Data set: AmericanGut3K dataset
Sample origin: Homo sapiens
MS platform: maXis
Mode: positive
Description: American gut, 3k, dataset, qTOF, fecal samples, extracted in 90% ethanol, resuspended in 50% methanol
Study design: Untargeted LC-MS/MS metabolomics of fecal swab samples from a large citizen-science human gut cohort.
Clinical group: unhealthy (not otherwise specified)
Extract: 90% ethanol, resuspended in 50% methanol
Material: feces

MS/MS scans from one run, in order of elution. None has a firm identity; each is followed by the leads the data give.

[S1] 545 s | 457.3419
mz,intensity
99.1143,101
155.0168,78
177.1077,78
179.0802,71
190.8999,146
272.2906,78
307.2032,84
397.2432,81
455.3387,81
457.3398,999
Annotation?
Tentative composition C28H45N2O3+. A better scan would help confirm this.

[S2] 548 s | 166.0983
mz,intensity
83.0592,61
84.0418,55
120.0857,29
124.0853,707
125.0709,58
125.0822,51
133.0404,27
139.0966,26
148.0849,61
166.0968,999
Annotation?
Tentative composition C8H12N3O+. A better scan would help confirm this.

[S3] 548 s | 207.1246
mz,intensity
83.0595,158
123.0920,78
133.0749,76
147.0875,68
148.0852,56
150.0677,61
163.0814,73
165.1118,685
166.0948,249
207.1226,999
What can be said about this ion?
Composition C10H15N4O+; not identified further. A better scan would help confirm this.

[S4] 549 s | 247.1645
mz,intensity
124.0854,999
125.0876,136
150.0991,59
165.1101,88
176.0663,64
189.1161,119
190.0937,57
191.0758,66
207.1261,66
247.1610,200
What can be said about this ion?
Tentative composition C11H23N2O4+. A better scan would help confirm this.

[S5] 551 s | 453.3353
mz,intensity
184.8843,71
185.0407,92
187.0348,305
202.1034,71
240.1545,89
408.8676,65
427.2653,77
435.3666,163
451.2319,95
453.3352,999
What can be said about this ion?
Tentative composition C30H45O3+. A better scan would help confirm this.

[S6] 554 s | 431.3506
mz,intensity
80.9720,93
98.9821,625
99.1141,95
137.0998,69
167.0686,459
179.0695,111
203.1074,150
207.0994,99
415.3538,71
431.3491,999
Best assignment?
Composition C28H47O3+; not identified further. A better scan would help confirm this.

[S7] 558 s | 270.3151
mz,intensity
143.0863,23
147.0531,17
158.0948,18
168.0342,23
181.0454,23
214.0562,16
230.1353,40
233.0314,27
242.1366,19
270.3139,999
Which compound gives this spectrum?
Tentative composition C18H40N+.

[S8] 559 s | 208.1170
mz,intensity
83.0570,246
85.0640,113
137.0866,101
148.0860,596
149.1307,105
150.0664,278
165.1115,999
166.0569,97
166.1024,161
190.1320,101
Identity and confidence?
Precursor loses HNCO to 165.1115. Fragments with one fitting formula: 148.0860 C8H10N3+. No formula scored well. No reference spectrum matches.

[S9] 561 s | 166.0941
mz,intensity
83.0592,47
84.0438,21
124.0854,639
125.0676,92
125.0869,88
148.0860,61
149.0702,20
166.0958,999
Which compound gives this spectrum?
Tentative composition C10H13O2+. The selected precursor is its M+1 isotope peak.

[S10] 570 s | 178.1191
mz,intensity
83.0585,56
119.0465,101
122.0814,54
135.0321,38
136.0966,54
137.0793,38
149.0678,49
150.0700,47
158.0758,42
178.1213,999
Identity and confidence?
Tentative composition C9H17NNaO+. A better scan would help confirm this.

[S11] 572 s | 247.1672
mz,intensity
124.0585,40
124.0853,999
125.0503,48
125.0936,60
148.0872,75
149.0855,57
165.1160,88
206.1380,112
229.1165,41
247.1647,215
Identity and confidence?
Composition C12H19N6+; not identified further. A better scan would help confirm this. Some main peaks are unassigned, so the spectrum may be mixed.

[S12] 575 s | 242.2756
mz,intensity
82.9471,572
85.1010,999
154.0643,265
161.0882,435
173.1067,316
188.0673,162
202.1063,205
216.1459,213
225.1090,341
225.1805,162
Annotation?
No formula scored well. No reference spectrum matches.

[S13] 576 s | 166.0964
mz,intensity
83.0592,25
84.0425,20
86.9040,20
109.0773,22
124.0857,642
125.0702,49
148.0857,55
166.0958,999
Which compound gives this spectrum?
C8H12N3O+; most likely C8H11N3O as [M+H]+. No structure assigned.
Assigned peaks: 124.0857 = C6H10N3+ (loss of C2H2O) | 125.0702 = C6H9N2O+ (loss of C2H3N) | 148.0857 = C8H10N3+ (loss of H2O) | 166.0958 = C8H12N3O+ (precursor)
Ranked candidates for C8H11N3O [M+H]+: CC(=O)Nc1ccc(C)c(N)n1 (in silico) 0.08 | CC(=O)Nc1cc(C)cc(N)n1 (in silico) 0.04 | CC(=O)Nc1nc(N)ccc1C (in silico) 0.03 | none of these 0.85

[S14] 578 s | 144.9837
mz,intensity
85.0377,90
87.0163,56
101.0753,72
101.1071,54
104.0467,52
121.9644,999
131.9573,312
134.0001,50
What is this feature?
Tentative composition C5H2N2NaS+. A better scan would help confirm this. Some main peaks are unassigned, so the spectrum may be mixed.

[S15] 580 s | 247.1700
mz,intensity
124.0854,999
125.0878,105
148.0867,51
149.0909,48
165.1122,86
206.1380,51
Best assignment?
Tentative composition C16H23O2+. A better scan would help confirm this. Some main peaks are unassigned, so the spectrum may be mixed.
